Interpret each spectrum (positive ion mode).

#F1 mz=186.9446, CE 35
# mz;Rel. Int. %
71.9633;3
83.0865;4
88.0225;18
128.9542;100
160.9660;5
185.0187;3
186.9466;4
Likely inorganic or metal-containing ion. Estimated probability 0.80. The spectrum may be mixed. Retention time: 14.9 min.

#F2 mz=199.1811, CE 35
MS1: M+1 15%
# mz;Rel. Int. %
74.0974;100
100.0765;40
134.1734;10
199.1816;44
Likely formula C11H22N2O ([M+H]+, ion C11H23N2O+). Class: Organic carbonic acids and derivatives. Estimated probability 0.87. Retention time: 15.1 min.
Possible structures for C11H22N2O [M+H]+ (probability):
- 0.40 3-cyclohexyl-1,1-diethylurea, CCN(CC)C(=O)NC1CCCCC1
- 0.60 something else
Annotated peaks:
- 74.0974 = C4H12N+
- 100.0765 = C5H10NO+ (loss of C6H13N)
- 199.1816 = C11H23N2O+ precursor

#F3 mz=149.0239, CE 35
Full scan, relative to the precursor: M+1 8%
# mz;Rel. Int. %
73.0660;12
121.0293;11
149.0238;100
Tentative composition C8H5O3+. May be an in-source fragment. Retention time: 15.2 min.

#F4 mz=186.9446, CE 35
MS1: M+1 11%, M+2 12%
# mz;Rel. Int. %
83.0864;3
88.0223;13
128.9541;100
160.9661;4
Likely inorganic or metal-containing ion. Estimated probability 0.80. Retention time: 15.3 min.

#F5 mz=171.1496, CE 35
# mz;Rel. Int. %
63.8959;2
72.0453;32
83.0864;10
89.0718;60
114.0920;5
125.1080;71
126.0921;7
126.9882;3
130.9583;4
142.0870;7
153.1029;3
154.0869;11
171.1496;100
Likely formula C9H18N2O ([M+H]+, ion C9H19N2O+). Estimated probability 0.78. The spectrum may be mixed. Retention time: 15.4 min.
Annotated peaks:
- 72.0453 = C3H6NO+ (loss of C6H13N)
- 83.0864 = C6H11+ (loss of C3H8N2O)
- 89.0718 = C3H9N2O+ (loss of C6H10)
- 114.0920 = C6H12NO+ (loss of C3H7N)
- 125.1080 = C7H13N2+ (loss of C2H6O)
- 126.0921 = C7H12NO+ (loss of C2H7N)
- 171.1496 = C9H19N2O+ precursor

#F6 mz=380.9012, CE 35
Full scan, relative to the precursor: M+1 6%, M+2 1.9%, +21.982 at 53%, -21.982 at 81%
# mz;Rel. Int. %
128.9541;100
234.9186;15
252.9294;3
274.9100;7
Likely inorganic or metal-containing ion. Estimated probability 0.80. Retention time: 15.4 min.

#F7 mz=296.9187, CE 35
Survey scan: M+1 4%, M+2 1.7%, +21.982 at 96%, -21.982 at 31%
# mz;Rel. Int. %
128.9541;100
Likely inorganic or metal-containing ion. Estimated probability 0.80. Retention time: 15.5 min.

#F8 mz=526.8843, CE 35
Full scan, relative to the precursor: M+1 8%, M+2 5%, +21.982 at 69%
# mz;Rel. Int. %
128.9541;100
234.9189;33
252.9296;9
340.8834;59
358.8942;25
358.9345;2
Likely inorganic or metal-containing ion. Estimated probability 0.80. Retention time: 15.5 min.

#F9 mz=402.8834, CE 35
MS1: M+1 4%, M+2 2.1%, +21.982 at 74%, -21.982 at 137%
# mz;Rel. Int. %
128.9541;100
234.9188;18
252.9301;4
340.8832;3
Likely inorganic or metal-containing ion. Estimated probability 0.80. Retention time: 15.6 min.

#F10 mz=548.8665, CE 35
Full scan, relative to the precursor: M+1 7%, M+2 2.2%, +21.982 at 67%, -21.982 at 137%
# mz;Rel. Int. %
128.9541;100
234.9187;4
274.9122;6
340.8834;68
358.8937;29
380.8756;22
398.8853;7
Likely inorganic or metal-containing ion. Estimated probability 0.80. Retention time: 15.6 min.

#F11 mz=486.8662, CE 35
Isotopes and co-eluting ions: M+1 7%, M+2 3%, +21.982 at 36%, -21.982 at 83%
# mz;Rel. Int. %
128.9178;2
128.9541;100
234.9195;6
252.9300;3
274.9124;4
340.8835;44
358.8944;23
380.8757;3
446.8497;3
Likely inorganic or metal-containing ion. Estimated probability 0.80. Retention time: 15.6 min.

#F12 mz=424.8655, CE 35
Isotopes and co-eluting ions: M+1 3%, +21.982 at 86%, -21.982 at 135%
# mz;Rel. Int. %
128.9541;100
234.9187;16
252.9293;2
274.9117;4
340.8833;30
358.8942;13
Likely inorganic or metal-containing ion. Estimated probability 0.80. Retention time: 15.6 min.

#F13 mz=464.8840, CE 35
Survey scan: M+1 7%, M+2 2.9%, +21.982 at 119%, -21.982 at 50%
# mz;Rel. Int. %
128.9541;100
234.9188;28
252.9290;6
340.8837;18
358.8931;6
Likely inorganic or metal-containing ion. Estimated probability 0.80. Retention time: 15.6 min.

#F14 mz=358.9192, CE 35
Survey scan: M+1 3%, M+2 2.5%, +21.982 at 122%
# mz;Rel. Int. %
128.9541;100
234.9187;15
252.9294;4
Likely inorganic or metal-containing ion. Estimated probability 0.80. Retention time: 15.7 min.

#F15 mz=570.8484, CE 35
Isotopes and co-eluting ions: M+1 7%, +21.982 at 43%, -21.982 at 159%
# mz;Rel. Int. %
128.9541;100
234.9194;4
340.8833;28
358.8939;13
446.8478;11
Likely inorganic or metal-containing ion. Estimated probability 0.80. Retention time: 15.7 min.

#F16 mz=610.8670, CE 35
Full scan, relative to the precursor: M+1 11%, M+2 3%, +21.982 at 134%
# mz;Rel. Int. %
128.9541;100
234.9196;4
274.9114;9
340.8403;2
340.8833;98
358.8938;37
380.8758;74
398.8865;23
Likely inorganic or metal-containing ion. Estimated probability 0.80. Retention time: 15.8 min.

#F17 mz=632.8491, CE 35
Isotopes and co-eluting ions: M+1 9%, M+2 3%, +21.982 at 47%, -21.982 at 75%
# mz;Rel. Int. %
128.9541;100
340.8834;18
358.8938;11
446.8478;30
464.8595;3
Likely inorganic or metal-containing ion. Estimated probability 0.80. Retention time: 15.8 min.

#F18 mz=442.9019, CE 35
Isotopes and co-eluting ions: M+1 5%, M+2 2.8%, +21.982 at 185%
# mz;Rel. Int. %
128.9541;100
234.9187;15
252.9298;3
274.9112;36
Likely inorganic or metal-containing ion. Estimated probability 0.80. Retention time: 15.8 min.

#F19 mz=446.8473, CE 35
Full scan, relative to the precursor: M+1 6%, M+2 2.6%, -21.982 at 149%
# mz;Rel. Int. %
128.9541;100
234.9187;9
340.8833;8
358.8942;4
Likely inorganic or metal-containing ion. Estimated probability 0.80. Retention time: 15.8 min.

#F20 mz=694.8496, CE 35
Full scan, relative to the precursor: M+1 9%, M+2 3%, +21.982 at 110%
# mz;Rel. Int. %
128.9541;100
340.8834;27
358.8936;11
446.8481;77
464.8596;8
Likely inorganic or metal-containing ion. Estimated probability 0.80. Retention time: 15.9 min.

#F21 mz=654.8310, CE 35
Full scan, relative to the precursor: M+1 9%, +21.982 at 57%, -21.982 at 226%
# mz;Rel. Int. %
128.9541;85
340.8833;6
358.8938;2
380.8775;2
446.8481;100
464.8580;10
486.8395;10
Likely inorganic or metal-containing ion. Estimated probability 0.80. Retention time: 15.9 min.

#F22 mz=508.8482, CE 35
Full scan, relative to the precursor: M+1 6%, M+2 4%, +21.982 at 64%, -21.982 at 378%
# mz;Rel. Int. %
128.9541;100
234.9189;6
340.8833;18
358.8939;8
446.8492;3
Likely inorganic or metal-containing ion. Estimated probability 0.80. Retention time: 16.0 min.

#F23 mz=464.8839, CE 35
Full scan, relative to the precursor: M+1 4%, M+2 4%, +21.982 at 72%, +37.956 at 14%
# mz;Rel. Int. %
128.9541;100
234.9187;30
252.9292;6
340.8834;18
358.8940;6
Likely inorganic or metal-containing ion. Estimated probability 0.80. Retention time: 16.0 min.

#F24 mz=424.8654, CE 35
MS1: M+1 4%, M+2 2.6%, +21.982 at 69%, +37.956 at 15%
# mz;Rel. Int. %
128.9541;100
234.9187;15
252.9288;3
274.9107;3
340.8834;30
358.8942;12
Likely inorganic or metal-containing ion. Estimated probability 0.80. Retention time: 16.0 min.

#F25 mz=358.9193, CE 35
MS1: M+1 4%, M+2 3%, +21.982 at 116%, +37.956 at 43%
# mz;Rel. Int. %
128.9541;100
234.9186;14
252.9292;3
Likely inorganic or metal-containing ion. Estimated probability 0.80. Retention time: 16.1 min.

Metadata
Organism: Mus musculus
Mass spectrometer: Thermo Q Exactive Orbitrap
Preparation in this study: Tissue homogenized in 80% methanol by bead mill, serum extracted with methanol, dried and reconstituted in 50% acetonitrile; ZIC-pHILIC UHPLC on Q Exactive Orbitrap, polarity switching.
Genotype: Akita diabetic dam
Health: diabetic pregnancy (hyperglycemic)
Time: embryonic day 10
Material: fetal heart
Treatment: 13C-glucose infusion of dam for 3 hours
Study: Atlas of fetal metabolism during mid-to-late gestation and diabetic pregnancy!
